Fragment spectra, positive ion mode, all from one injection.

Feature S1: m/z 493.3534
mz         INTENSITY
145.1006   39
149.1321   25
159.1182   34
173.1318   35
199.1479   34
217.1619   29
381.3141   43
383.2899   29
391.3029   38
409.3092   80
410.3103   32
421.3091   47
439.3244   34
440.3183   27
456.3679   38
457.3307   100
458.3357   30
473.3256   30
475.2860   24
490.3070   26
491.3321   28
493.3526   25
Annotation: Tentative composition C29H49O6+. tR 4.1 min.

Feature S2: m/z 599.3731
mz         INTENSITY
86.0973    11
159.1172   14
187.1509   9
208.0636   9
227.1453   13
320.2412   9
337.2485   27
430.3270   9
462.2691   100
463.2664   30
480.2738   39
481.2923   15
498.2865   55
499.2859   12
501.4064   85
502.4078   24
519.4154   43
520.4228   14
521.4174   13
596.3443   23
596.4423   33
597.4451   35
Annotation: Precursor loses SO3 to 519.4154. Fragments with one fitting formula: 159.1172 C12H15+, 86.0973 C5H12N+. tR 4.0 min.

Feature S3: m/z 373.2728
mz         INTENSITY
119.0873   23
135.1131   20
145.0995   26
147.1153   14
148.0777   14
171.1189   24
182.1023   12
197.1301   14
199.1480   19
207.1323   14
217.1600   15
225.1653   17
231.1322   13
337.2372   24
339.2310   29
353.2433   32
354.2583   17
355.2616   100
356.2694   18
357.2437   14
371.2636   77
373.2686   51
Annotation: Precursor loses H2O to 355.2616. tR 4.1 min.

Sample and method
Organism or sample type: Mus musculus
Acquired on: maXis
Material: cecum
Treatment: control with PIC
Project: CalTech murine model autism study
Tags: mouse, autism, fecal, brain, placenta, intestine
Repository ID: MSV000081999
